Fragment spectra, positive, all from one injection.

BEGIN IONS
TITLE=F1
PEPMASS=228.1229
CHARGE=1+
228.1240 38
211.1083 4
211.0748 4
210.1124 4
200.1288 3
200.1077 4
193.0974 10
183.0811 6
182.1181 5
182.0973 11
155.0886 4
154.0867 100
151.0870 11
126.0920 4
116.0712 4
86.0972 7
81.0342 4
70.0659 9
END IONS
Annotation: Likely formula C11H17NO4 ([M+H]+, ion C11H18NO4+). Likely class: Carboxylic acids and derivatives. Retention time: 554 s.
Annotated peaks: m/z 70.0659 C4H8N+; m/z 86.0972 C5H12N+; m/z 116.0712 C5H10NO2+; m/z 154.0867 C8H12NO2+ (loss of C3H6O2); m/z 182.1181 C10H16NO2+ (loss of CH2O2); m/z 228.1240 C11H18NO4+ precursor

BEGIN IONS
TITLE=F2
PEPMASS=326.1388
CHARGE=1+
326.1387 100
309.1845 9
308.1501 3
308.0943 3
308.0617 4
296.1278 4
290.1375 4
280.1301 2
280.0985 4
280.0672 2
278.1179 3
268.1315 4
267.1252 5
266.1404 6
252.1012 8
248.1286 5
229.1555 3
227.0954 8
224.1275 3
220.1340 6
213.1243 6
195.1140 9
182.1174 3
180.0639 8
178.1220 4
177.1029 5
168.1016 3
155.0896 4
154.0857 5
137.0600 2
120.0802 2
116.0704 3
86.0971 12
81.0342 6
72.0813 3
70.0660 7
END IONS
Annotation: Best ion formula, uncertain: C19H20NO4+. Another ion of the same compound would help confirm this. Retention time: 554 s.

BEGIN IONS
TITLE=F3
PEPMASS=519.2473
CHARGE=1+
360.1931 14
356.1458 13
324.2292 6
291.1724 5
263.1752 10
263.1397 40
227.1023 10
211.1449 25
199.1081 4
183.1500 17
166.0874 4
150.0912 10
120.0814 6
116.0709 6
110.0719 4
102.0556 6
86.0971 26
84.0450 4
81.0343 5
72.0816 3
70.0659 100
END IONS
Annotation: Likely formula C25H34N4O8 ([M+H]+, ion C25H35N4O8+). Retention time: 553 s.
Annotated peaks: m/z 70.0659 C4H8N+; m/z 81.0343 C5H5O+; m/z 84.0450 C4H6NO+; m/z 86.0971 C5H12N+; m/z 102.0556 C4H8NO2+; m/z 110.0719 C5H8N3+; m/z 116.0709 C5H10NO2+; m/z 120.0814 C8H10N+; m/z 150.0912 C9H12NO+; m/z 183.1500 C10H19N2O+; m/z 199.1081 C9H15N2O3+; m/z 211.1449 C11H19N2O2+; m/z 263.1397 C14H19N2O3+; m/z 291.1724 C16H23N2O3+; m/z 324.2292 C17H30N3O3+; m/z 356.1458 C15H22N3O7+; m/z 360.1931 C19H26N3O4+

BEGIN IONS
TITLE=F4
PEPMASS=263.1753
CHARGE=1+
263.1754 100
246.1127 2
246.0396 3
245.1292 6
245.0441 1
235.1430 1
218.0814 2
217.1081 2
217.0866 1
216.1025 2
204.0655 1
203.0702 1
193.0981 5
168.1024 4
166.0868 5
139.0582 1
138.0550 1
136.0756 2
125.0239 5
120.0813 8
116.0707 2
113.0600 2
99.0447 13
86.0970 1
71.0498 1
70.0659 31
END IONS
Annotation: Likely formula C15H22N2O2 ([M+H]+, ion C15H23N2O2+). Retention time: 553 s.
Annotated peaks: m/z 70.0659 C4H8N+; m/z 71.0498 C4H7O+; m/z 99.0447 C5H7O2+; m/z 113.0600 C6H9O2+; m/z 116.0707 C5H10NO2+; m/z 120.0813 C8H10N+; m/z 136.0756 C8H10NO+; m/z 138.0550 C7H8NO2+; m/z 166.0868 C9H12NO2+ (loss of C6H11N); m/z 168.1024 C9H14NO2+ (loss of C6H9N); m/z 193.0981 C10H13N2O2+ (loss of C5H10); m/z 263.1754 C15H23N2O2+ precursor

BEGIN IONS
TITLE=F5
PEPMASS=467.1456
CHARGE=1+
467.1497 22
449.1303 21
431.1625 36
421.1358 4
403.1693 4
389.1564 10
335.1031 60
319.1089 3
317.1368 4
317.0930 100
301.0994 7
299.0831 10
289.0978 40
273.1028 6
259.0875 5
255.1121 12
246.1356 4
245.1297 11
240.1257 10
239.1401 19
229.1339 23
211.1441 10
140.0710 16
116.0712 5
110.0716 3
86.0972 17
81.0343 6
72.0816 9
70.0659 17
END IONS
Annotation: Low-mass fragments fit 140.0710 C7H10NO2+, 86.0972 C5H12N+, 81.0343 C5H5O+, 72.0816 C4H10N+, 70.0659 C4H8N+. No confident formula. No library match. Retention time: 554 s.

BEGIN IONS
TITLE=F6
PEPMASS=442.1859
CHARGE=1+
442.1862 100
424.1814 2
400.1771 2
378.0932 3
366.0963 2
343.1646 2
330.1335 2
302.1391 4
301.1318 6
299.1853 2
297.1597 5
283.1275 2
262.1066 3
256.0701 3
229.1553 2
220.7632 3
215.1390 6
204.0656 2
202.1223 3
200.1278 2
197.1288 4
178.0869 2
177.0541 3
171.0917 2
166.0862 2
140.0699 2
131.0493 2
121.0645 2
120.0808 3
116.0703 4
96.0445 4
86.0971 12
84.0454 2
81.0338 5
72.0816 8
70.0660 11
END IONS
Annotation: Best ion formula, uncertain: C24H28NO7+. Retention time: 552 s.
Annotated peaks: m/z 70.0660 C4H8N+; m/z 72.0816 C4H10N+; m/z 81.0338 C5H5O+; m/z 84.0454 C4H6NO+; m/z 86.0971 C5H12N+; m/z 96.0445 C5H6NO+; m/z 116.0703 C5H10NO2+; m/z 120.0808 C8H10N+; m/z 121.0645 C8H9O+; m/z 131.0493 C9H7O+; m/z 166.0862 C9H12NO2+; m/z 178.0869 C10H12NO2+; m/z 204.0656 C11H10NO3+; m/z 301.1318 C17H19NO4+•; m/z 302.1391 C17H20NO4+; m/z 400.1771 C22H26NO6+ (loss of C2H2O); m/z 442.1862 C24H28NO7+ precursor

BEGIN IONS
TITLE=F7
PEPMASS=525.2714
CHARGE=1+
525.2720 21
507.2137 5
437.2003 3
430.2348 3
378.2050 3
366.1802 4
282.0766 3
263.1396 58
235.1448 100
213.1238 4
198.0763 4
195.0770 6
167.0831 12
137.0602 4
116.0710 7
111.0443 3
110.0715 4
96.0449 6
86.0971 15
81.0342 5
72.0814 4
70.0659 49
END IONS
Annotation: Best ion formula, uncertain: C28H37N4O6+. Likely class: Carboxylic acids and derivatives. Retention time: 554 s.
Annotated peaks: m/z 70.0659 C4H8N+; m/z 72.0814 C4H10N+; m/z 81.0342 C5H5O+; m/z 86.0971 C5H12N+; m/z 96.0449 C5H6NO+; m/z 116.0710 C5H10NO2+; m/z 137.0602 C8H9O2+; m/z 167.0831 C8H11N2O2+; m/z 195.0770 C9H11N2O3+; m/z 198.0763 C9H12NO4+; m/z 235.1448 C13H19N2O2+; m/z 263.1396 C14H19N2O3+; m/z 525.2720 C28H37N4O6+ precursor

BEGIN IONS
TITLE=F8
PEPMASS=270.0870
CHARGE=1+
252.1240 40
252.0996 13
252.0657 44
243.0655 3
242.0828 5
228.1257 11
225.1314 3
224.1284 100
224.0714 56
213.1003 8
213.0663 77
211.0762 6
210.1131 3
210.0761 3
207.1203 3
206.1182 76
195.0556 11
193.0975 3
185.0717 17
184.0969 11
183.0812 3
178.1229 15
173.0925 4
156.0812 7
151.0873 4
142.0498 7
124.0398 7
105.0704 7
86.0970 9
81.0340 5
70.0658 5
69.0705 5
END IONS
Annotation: Neutral losses: C2H5NO2 to 195.0556. Low-mass fragments fit 156.0812 C11H10N+, 124.0398 C6H6NO2+, 105.0704 C8H9+, 86.0970 C5H12N+, 81.0340 C5H5O+, 70.0658 C4H8N+, 69.0705 C5H9+. No confident formula. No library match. Retention time: 553 s.

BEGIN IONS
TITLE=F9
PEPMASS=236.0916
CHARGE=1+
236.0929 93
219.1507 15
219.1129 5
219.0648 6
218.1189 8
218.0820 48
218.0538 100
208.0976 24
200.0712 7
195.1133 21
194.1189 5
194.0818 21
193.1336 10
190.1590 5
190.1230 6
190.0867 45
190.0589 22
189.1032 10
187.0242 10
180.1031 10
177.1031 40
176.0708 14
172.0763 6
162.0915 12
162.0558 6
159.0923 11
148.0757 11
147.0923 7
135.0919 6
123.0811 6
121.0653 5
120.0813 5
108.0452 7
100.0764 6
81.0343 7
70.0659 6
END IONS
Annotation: Ion formula C12H14NO4+; adduct and structure open. Retention time: 552 s.

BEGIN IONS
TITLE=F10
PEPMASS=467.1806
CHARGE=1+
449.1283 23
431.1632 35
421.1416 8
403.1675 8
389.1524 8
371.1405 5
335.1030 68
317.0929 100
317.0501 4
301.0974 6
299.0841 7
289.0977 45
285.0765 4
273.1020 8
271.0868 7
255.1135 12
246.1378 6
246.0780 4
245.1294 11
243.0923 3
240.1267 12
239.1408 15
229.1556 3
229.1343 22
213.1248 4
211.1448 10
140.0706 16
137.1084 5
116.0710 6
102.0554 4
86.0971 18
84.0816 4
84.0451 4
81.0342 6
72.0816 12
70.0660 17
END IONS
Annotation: Formula candidates: C25H27N2O7+, score 0.52. If right, neutral C25H26N2O7, [M+H]+. Assuming C25H27N2O7+: assigned ions: 431.1632 C25H23N2O5+, 421.1416 C23H21N2O6+, 403.1675 C24H23N2O4+, 389.1524 C23H21N2O4+, 371.1405 C23H19N2O3+, 335.1030 C19H15N2O4+, 317.0929 C19H13N2O3+, 301.0974 C19H13N2O2+, 289.0977 C18H13N2O2+, 271.0868 C18H11N2O+, 255.1135 C15H15N2O2+, 245.1294 C14H17N2O2+, 239.1408 C12H19N2O3+, 229.1343 C14H17N2O+, 211.1448 C11H19N2O2+, 140.0706 C7H10NO2+, 137.1084 C8H13N2+, 116.0710 C5H10NO2+, 102.0554 C4H8NO2+, 86.0971 C5H12N+, 81.0342 C5H5O+, 72.0816 C4H10N+, 70.0660 C4H8N+. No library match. Retention time: 553 s.

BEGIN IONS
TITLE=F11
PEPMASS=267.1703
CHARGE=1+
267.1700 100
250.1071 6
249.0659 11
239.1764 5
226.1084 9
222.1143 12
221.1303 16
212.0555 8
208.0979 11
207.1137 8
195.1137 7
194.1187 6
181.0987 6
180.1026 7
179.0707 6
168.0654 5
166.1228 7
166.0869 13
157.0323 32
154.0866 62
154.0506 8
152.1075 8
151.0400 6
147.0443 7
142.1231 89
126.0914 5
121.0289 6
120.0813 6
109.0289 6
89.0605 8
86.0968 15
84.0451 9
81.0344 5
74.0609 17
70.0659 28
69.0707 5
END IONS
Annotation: Best ion formula, uncertain: C14H23N2O3+. Retention time: 553 s.
Annotated peaks: m/z 69.0707 C5H9+; m/z 70.0659 C4H8N+; m/z 74.0609 C3H8NO+; m/z 81.0344 C5H5O+; m/z 84.0451 C4H6NO+; m/z 86.0968 C5H12N+; m/z 109.0289 C6H5O2+; m/z 120.0813 C8H10N+; m/z 121.0289 C7H5O2+; m/z 126.0914 C7H12NO+; m/z 142.1231 C8H16NO+; m/z 151.0400 C8H7O3+; m/z 152.1075 C9H14NO+; m/z 154.0506 C7H8NO3+; m/z 154.0866 C8H12NO2+; m/z 166.0869 C9H12NO2+; m/z 166.1228 C10H16NO+; m/z 168.0654 C8H10NO3+ (loss of C6H13N); m/z 179.0707 C10H11O3+ (loss of C4H12N2); m/z 180.1026 C10H14NO2+ (loss of C4H9NO); m/z 181.0987 C9H13N2O2+ (loss of C5H10O); m/z 194.1187 C11H16NO2+ (loss of C3H7NO); m/z 195.1137 C10H15N2O2+ (loss of C4H8O); m/z 207.1137 C11H15N2O2+ (loss of C3H8O); m/z 208.0979 C11H14NO3+ (loss of C3H9N); m/z 221.1303 C12H17N2O2+ (loss of C2H6O); m/z 222.1143 C12H16NO3+ (loss of C2H7N); m/z 239.1764 C13H23N2O2+ (loss of CO); m/z 267.1700 C14H23N2O3+ precursor

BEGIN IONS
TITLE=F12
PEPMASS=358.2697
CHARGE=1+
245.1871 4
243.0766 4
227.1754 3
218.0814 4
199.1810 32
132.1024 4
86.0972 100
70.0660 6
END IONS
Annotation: Likely formula C18H35N3O4 ([M+H]+, ion C18H36N3O4+). Retention time: 554 s.
Annotated peaks: m/z 70.0660 C4H8N+; m/z 86.0972 C5H12N+; m/z 132.1024 C6H14NO2+; m/z 199.1810 C11H23N2O+; m/z 245.1871 C12H25N2O3+
Candidates for C18H35N3O4 [M+H]+, with the chance of each: 0.15 Leu-leu-leu, CC(C)CC(N)C(=O)NC(CC(C)C)C(=O)NC(CC(C)C)C(=O)O; 0.04 Ile-Ile-Ile, CCC(C)C(N)C(=O)NC(C(=O)NC(C(=O)O)C(C)CC)C(C)CC; 0.81 none of these

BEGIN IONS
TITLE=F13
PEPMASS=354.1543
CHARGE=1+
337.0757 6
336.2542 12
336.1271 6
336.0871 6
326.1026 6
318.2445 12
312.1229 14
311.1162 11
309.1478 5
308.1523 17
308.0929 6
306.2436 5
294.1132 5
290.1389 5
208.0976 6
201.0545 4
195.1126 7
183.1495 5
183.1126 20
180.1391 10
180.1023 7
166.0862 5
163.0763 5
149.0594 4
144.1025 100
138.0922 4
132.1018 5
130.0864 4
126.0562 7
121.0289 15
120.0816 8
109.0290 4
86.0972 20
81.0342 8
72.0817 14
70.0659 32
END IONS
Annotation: Best ion formula, uncertain: C17H24NO7+. Retention time: 553 s.
Annotated peaks: m/z 70.0659 C4H8N+; m/z 72.0817 C4H10N+; m/z 81.0342 C5H5O+; m/z 86.0972 C5H12N+; m/z 109.0290 C6H5O2+; m/z 120.0816 C8H10N+; m/z 121.0289 C7H5O2+; m/z 126.0562 C6H8NO2+; m/z 130.0864 C6H12NO2+; m/z 132.1018 C6H14NO2+; m/z 138.0922 C8H12NO+; m/z 144.1025 C7H14NO2+; m/z 163.0763 C10H11O2+; m/z 166.0862 C9H12NO2+; m/z 180.1023 C10H14NO2+; m/z 180.1391 C11H18NO+; m/z 208.0976 C11H14NO3+; m/z 290.1389 C16H20NO4+ (loss of CH2O2 + H2O); m/z 312.1229 C15H20O7+•

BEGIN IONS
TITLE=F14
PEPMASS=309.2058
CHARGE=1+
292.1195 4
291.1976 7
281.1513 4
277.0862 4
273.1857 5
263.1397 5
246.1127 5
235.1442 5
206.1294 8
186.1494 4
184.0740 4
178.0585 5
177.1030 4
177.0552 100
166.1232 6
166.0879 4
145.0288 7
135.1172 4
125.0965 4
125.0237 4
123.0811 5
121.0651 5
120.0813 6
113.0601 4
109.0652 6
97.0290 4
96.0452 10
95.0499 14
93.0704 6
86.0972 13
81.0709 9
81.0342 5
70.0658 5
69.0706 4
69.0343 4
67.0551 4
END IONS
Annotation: Low-mass fragments fit 120.0813 C8H10N+, 109.0652 C7H9O+, 96.0452 C5H6NO+, 95.0499 C6H7O+, 93.0704 C7H9+, 86.0972 C5H12N+, 81.0709 C6H9+. No confident formula. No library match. Retention time: 554 s.

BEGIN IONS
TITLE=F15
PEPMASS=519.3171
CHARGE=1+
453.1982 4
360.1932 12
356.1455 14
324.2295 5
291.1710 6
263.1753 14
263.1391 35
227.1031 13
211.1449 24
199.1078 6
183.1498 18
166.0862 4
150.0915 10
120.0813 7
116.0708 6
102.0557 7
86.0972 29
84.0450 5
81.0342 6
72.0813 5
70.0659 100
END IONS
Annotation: Likely formula C27H42N4O6 ([M+H]+, ion C27H43N4O6+). Retention time: 553 s.
Annotated peaks: m/z 70.0659 C4H8N+; m/z 72.0813 C4H10N+; m/z 81.0342 C5H5O+; m/z 84.0450 C4H6NO+; m/z 86.0972 C5H12N+; m/z 102.0557 C4H8NO2+; m/z 116.0708 C5H10NO2+; m/z 120.0813 C8H10N+; m/z 150.0915 C9H12NO+; m/z 183.1498 C10H19N2O+; m/z 199.1078 C9H15N2O3+; m/z 211.1449 C11H19N2O2+; m/z 227.1031 C10H15N2O4+; m/z 291.1710 C16H23N2O3+; m/z 324.2295 C17H30N3O3+; m/z 360.1932 C19H26N3O4+

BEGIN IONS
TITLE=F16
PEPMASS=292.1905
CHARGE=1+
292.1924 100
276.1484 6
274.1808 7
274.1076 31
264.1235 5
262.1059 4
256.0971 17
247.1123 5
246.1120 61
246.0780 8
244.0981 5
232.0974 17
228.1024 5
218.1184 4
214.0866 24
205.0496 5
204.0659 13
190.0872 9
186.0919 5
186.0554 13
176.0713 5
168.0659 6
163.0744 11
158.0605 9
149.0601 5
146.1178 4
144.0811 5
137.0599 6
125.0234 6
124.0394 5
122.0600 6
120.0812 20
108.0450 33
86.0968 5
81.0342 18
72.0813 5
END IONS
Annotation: Best ion formula, uncertain: C17H26NO3+. Retention time: 554 s.

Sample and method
Source given for the study: cereal vinegar sediment (food)
Instrument: Q Exactive HF-X
Preparation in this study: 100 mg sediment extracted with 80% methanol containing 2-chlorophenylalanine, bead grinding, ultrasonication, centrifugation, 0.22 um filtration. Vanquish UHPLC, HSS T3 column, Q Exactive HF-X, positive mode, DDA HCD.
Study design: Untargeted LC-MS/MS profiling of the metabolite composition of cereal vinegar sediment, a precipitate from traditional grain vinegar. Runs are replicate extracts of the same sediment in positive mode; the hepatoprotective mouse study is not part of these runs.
This injection: material: cereal vinegar sediment; extract: 80% methanol; method: positive mode, HSS T3, Q Exactive HF-X
Dataset: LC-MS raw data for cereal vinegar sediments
